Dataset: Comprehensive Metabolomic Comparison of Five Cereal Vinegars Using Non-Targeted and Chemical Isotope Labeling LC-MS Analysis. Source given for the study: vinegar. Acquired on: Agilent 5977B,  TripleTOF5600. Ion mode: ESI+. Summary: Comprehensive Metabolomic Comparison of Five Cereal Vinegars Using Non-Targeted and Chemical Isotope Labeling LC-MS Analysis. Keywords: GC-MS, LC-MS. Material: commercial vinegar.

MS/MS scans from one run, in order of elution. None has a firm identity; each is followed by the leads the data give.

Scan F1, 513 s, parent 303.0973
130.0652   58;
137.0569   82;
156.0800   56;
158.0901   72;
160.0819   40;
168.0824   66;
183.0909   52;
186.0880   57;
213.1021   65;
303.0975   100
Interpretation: Ion formula probably C15H15N2O5+. This ion alone may not settle the call.
Fragment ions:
130.0652: C9H8N+
137.0569: C3H9N2O4+
168.0824: C12H10N+
183.0909: C12H11N2+
213.1021: C13H13N2O+ (C2H2O4 lost)
303.0975: C15H15N2O5+ precursor

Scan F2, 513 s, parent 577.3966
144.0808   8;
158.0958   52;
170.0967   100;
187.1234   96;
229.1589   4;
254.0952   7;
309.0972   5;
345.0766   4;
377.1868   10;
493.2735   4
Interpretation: Low-mass fragments fit 170.0967 C12H12N+, 144.0808 C10H10N+. Formula: undetermined. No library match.

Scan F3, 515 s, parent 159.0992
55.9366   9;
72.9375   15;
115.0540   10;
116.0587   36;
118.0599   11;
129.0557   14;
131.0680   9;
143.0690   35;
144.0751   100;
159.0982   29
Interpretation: Ion formula probably C11H12N+. What was isolated is the M+1 isotope of that ion.

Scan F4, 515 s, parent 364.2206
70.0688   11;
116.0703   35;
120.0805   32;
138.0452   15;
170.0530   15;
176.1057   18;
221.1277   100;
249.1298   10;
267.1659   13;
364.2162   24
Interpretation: Ion formula probably C17H31N3NaO4+. This ion alone may not settle the call.
Fragment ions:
116.0703: C5H10NO2+
120.0805: C8H10N+
170.0530: C4H9N3NaO3+
176.1057: C9H15NNaO+

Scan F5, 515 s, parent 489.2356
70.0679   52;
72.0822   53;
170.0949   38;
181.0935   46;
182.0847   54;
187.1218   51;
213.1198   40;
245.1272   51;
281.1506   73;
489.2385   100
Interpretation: Formula: undetermined. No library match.

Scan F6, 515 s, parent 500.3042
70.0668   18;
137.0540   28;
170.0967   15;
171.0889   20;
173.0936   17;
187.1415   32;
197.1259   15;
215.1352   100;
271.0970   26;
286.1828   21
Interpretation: Low-mass fragments fit 170.0967 C12H12N+. Formula: undetermined. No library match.

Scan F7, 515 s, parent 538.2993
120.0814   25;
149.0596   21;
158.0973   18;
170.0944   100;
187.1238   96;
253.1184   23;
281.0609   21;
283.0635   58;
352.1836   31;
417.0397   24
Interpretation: Low-mass fragments fit 158.0973 C11H12N+, 120.0814 C8H10N+. Formula: undetermined. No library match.

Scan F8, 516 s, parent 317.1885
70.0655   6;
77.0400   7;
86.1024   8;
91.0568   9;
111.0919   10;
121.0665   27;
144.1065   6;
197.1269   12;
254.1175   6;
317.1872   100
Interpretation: Low-mass fragments fit 111.0919 C6H11N2+, 70.0655 C4H8N+. Formula: undetermined. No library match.

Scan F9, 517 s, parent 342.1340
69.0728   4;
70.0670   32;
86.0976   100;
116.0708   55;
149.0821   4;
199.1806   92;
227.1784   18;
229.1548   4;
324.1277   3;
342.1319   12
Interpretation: Low-mass fragments fit 116.0708 C5H10NO2+, 86.0976 C5H12N+. Formula: undetermined. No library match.

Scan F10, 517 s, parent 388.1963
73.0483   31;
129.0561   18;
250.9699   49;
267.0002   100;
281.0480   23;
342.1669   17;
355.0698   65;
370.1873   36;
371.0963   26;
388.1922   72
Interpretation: Precursor loses H2O to 370.1873. Formula: undetermined. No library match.

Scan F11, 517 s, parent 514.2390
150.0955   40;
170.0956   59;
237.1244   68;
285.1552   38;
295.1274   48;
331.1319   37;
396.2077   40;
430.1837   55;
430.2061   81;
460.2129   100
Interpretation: Formula: undetermined. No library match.

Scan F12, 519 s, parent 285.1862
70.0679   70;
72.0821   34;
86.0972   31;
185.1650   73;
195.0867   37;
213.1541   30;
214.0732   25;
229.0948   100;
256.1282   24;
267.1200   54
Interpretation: Low-mass fragments fit 86.0972 C5H12N+, 72.0821 C4H10N+. Formula: undetermined. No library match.

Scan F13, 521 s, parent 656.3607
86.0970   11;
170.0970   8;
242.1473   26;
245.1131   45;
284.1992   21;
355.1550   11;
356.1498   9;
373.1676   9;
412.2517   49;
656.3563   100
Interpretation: Low-mass fragments fit 170.0970 C12H12N+, 86.0970 C5H12N+. Formula: undetermined. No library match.

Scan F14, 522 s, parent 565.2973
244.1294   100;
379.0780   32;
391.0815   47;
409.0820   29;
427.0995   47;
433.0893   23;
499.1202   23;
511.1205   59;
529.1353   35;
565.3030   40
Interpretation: Ion formula probably C26H41N6O8+. This spectrum alone may not be enough to confirm it. Some main peaks are unassigned, so the spectrum may be mixed.

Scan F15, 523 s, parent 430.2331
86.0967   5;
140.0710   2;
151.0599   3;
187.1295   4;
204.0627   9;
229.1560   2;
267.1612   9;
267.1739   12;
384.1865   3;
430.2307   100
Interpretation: [M+Na]+ of C21H33N3O5; a weak lead is Ile-Ile-Tyr, CCC(C)C(N)C(=O)NC(C(=O)NC(Cc1ccc(O)cc1)C(=O)O)C(C)CC or something close to it. Class: Polypeptides. This ion alone may not settle the call.
Fragment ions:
86.0967: C5H12N+
140.0710: C7H10NO2+
151.0599: C5H11O5+
267.1612: C15H23O4+
430.2307: C21H33N3NaO5+ precursor
